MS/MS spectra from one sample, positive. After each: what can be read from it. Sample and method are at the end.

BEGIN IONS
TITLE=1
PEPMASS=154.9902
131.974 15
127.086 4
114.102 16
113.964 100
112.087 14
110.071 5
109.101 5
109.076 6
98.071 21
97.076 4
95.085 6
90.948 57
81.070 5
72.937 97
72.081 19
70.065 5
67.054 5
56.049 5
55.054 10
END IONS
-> No confident formula. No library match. Retention 512 s. CE 35.

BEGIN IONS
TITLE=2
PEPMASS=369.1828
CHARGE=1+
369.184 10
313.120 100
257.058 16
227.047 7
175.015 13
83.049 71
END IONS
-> Losses from the precursor: C4H8 to 313.120. Formula candidates: C19H30O5P+ (81% of fragment height). Top candidate: [M+H]+ of C19H29O5P. Assuming C19H30O5P+: assigned ions: 313.120 C15H22O5P+, 257.058 C11H14O5P+, 227.047 C10H12O4P+, 175.015 C6H8O4P+, 83.049 C5H7O+. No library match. Retention 515 s. CE 35.

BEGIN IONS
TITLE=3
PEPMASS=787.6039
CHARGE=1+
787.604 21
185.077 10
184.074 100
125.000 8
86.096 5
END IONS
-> Composition C44H85NO8P+; not identified further. Likely class: Glycerophospholipids. The selected precursor is its M+1 isotope peak. Estimated probability 0.98. Retention 518 s. CE 35.

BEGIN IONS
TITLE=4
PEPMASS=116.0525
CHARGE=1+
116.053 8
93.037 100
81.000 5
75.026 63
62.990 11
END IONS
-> Probably not a sample metabolite as such: aluminium adduct ion, AlC3H9N2O+. Estimated probability 0.74. Retention 520 s. CE 35.

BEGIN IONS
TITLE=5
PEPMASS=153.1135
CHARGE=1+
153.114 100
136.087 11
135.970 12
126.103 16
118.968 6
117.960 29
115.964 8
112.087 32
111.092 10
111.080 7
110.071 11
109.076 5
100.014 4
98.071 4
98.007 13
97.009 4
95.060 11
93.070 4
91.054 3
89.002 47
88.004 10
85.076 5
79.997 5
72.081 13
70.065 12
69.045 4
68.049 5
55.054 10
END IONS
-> Composition C7H13N4+; not identified further. Estimated probability 0.97. Retention 533 s. CE 35.
Assigned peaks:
  153.114: precursor
  136.087: C7H10N3+ loss of NH3
  126.103: C6H12N3+ loss of HCN
  112.087: C5H10N3+ loss of C2H3N
  111.092: C6H11N2+ loss of CH2N2
  110.071: C5H8N3+ loss of C2H5N
  109.076: C6H9N2+ loss of CH4N2
  98.071: C4H8N3+ loss of C3H5N
  95.060: C5H7N2+ loss of C2H6N2
  85.076: C4H9N2+ loss of C3H4N2
  72.081: C4H10N+ loss of C3H3N3
  70.065: C4H8N+ loss of C3H5N3
  69.045: C3H5N2+ loss of C4H8N2
  68.049: C4H6N+ loss of C3H7N3
  55.054: C4H7+ loss of C3H6N4

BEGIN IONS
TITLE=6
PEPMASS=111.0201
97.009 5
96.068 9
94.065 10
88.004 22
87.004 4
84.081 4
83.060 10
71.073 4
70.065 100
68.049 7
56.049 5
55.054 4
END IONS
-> No confident formula. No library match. The spectrum may be mixed. Retention 539 s. CE 35.

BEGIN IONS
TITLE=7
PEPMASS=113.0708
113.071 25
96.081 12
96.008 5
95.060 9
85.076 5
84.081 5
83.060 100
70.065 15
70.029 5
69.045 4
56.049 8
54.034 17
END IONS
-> Ion C5H9N2O+, likely [M+H]+ of C5H8N2O; structure open. Estimated probability 0.76. The spectrum may be mixed. Retention 540 s. CE 35.
Assigned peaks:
  113.071: precursor
  95.060: C5H7N2+ loss of H2O
  85.076: C4H9N2+ loss of CO
  83.060: C4H7N2+ loss of CH2O
  70.065: C4H8N+ loss of HNCO
  70.029: C3H4NO+ loss of C2H5N
  69.045: C3H5N2+ loss of C2H4O
  56.049: C3H6N+ loss of C2H3NO
  54.034: C3H4N+ loss of C2H5NO

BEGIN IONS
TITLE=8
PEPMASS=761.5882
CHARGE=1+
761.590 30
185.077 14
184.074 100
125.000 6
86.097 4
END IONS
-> Likely the lipid PC 34:1 (C42H82NO8P, [M+H]+). The selected precursor is its M+1 isotope peak. Estimated probability 0.87. Retention 541 s. CE 35.

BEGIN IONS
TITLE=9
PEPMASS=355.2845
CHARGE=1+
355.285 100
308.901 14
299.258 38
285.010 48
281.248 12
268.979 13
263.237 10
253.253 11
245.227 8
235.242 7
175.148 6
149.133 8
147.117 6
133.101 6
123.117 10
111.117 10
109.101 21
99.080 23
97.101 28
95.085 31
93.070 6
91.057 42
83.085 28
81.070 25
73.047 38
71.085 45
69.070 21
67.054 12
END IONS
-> Ion C21H39O4+, likely [M+H]+ of C21H38O4; structure open. Estimated probability 0.91. Retention 543 s. CE 35.
Assigned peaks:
  355.285: precursor
  299.258: C18H35O3+ loss of C3H4O
  281.248: C18H33O2+ loss of C3H6O2
  263.237: C18H31O+ loss of C3H8O3
  253.253: C17H33O+
  245.227: C18H29+
  235.242: C17H31+
  175.148: C13H19+
  149.133: C11H17+
  147.117: C11H15+
  133.101: C10H13+
  123.117: C9H15+
  111.117: C8H15+
  109.101: C8H13+
  99.080: C6H11O+
  97.101: C7H13+
  95.085: C7H11+
  93.070: C7H9+
  83.085: C6H11+
  81.070: C6H9+
  71.085: C5H11+
  69.070: C5H9+
  67.054: C5H7+

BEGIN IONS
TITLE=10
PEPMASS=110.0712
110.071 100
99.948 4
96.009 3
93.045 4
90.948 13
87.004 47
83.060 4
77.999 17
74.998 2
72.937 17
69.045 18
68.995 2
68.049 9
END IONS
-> Composition C5H8N3+; not identified further. This scan alone may not settle the call. Retention 545 s. CE 35.

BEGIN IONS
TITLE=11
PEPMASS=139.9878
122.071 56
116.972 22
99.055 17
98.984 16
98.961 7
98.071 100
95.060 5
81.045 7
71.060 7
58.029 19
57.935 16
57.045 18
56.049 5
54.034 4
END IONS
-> Likely inorganic or metal-containing ion. This scan alone may not settle the call. Estimated probability 0.78. The spectrum may be mixed. Retention 550 s. CE 35.

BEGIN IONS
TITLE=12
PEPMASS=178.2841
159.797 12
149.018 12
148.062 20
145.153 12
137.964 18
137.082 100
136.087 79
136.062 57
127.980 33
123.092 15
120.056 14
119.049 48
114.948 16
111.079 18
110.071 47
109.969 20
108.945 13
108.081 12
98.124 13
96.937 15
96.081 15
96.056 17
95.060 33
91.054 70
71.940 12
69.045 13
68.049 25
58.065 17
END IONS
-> No confident formula. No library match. Retention 551 s. CE 35.

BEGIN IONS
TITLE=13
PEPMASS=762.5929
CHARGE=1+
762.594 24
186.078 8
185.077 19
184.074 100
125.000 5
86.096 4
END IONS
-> Likely the lipid PC 34:1 (C42H82NO8P, [M+H]+). The selected precursor is its M+2 isotope peak. Estimated probability 0.85. Retention 559 s. CE 35.

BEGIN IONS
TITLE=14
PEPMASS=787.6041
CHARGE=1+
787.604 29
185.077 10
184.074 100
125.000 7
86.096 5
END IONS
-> Composition C44H85NO8P+; not identified further. Likely class: Glycerophospholipids. The selected precursor is its M+1 isotope peak. Estimated probability 0.98. Retention 559 s. CE 35.

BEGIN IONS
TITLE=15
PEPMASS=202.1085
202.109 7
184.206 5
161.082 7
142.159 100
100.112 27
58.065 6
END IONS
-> Tentative composition C10H12N5+. This spectrum alone may not be enough to confirm it. Some main peaks are unassigned, so the spectrum may be mixed. The spectrum may be mixed. Retention 563 s. CE 35.

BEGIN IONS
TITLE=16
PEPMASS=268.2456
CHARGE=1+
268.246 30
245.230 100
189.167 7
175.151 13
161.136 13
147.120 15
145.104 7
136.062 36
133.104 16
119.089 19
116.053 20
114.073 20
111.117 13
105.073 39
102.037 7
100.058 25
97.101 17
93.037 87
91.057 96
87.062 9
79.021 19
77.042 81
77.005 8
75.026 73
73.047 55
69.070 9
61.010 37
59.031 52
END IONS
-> No confident formula. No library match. Retention 563 s. CE 35.

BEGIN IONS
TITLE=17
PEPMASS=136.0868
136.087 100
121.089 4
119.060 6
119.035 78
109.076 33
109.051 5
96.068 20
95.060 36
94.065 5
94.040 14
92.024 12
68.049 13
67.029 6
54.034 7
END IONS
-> Composition C7H10N3+; not identified further. Estimated probability 0.99. The spectrum may be mixed. Retention 570 s. CE 35.
Assigned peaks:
  136.087: precursor
  119.060: C7H7N2+ loss of NH3
  109.076: C6H9N2+ loss of HCN
  95.060: C5H7N2+ loss of C2H3N
  94.065: C6H8N+ loss of CH2N2
  94.040: C4H4N3+ loss of C3H6
  92.024: C4H2N3+ loss of C3H8
  68.049: C4H6N+ loss of C3H4N2
  67.029: C3H3N2+ loss of C4H7N
  54.034: C3H4N+ loss of C4H6N2

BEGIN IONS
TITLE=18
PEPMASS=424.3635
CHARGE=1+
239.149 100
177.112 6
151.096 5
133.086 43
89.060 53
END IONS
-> Likely Laureth-5, CCCCCCCCCCCCOCCOCCOCCOCCOCCO or a close isomer (C22H46O6, [M+NH4]+). Likely class: Organooxygen compounds. Estimated probability 0.77. Retention 578 s. CE 35.
Assigned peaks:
  239.149: C10H23O6+
  151.096: C6H15O4+
Structure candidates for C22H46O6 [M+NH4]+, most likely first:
  Laureth-5, CCCCCCCCCCCCOCCOCCOCCOCCOCCO, p=0.48
  CCCCCCCCCCC(C)OCCOCCOCCOCCOCCO, p=0.17
  CCCCCCCCCC(CC)OCCOCCOCCOCCOCCO, p=0.09
  CCCCCCCC(CCCC)OCCOCCOCCOCCOCCO, p=0.04
  something else, p=0.22

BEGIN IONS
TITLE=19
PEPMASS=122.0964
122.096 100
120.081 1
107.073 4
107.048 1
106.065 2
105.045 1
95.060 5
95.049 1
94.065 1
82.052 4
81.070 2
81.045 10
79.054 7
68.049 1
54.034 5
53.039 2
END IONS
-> Ion C8H12N+, likely [M+H]+ of C8H11N; structure open. Likely class: Pyridines and derivatives. Estimated probability 1.00. Retention 580 s. CE 35.
Assigned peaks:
  122.096: precursor
  107.073: C7H9N+•
  106.065: C7H8N+ loss of CH4
  94.065: C6H8N+ loss of C2H4
  81.070: C6H9+ loss of C2H3N
  79.054: C6H7+ loss of C2H5N
  68.049: C4H6N+ loss of C4H6
  54.034: C3H4N+ loss of C5H8
  53.039: C4H5+ loss of C4H7N
Structure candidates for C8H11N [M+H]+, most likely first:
  2,4,6-Trimethylpyridine, Cc1cc(C)nc(C)c1, p=0.46
  2,3,6-trimethylpyridine, Cc1ccc(C)c(C)n1, p=0.06
  something else, p=0.48

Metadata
Source: Homo sapiens
Mass spectrometer: Thermo Orbitrap Fusion Lumos Tribrid
Clinical group: leukemia
Method: reversed-phase positive mode
Material: pre-infusion CD19 CAR-T cells
Sample: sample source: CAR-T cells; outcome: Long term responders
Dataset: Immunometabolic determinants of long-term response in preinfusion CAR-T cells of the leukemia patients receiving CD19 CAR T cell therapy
